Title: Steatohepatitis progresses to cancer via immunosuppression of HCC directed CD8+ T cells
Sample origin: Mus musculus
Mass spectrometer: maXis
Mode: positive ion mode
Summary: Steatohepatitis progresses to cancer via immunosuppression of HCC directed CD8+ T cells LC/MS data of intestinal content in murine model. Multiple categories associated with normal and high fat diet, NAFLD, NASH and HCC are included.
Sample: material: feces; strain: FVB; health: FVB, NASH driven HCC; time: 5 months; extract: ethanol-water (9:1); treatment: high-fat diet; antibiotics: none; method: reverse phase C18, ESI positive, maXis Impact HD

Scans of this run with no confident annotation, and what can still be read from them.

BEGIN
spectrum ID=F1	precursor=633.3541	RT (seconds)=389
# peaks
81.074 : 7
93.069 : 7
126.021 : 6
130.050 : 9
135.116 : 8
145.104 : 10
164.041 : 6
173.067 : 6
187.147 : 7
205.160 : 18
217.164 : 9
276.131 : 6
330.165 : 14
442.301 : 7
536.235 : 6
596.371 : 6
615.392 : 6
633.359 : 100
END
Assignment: Small ions: 135.116 C10H15+.

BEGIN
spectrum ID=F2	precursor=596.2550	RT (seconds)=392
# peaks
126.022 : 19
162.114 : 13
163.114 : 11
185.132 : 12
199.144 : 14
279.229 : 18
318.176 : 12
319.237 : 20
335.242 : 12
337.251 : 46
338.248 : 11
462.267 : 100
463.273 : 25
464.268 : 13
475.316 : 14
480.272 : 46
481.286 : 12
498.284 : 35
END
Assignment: Tentatively 3-Sulfocholyltaurine, CC(CCC(=O)NCCS(=O)(=O)O)C1CCC2C3C(O)CC4CC(OS(=O)(=O)O)CCC4(C)C3CC(O)C12C or a related isomer (C26H45NO10S2, [M+H]+). Likely class: Steroids and steroid derivatives. Estimated probability 0.51.
Fragment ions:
  126.022 = C2H8NO3S+
  163.114 = C8H19OS+
  185.132 = C14H17+
  279.229 = C18H31O2+
  464.268 = C22H42NO7S+ loss of C4H4O3S
  498.284 = C26H44NO6S+ loss of H2O4S
Ranked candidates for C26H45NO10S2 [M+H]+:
  3-Sulfocholyltaurine, CC(CCC(=O)NCCS(=O)(=O)O)C1CCC2C3C(O)CC4CC(OS(=O)(=O)O)CCC4(C)C3CC(O)C12C: 0.32
  CC(CCC(=O)NCCS(=O)(=O)O)C1CCC2C3C(OS(=O)(=O)O)CC4CC(O)CCC4(C)C3CC(O)C12C: 0.07
  CC(CCC(=O)NCCS(=O)(=O)O)C1CCC2C3C(OS(=O)(=O)O)C(O)C4CC(O)CCC4(C)C3CCC12C: 0.03
  other: 0.58

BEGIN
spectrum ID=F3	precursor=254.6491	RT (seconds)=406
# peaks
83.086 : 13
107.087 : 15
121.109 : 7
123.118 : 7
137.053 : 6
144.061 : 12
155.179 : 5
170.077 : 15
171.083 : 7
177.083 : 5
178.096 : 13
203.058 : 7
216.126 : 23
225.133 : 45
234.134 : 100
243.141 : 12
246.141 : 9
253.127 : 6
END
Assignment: No annotation.
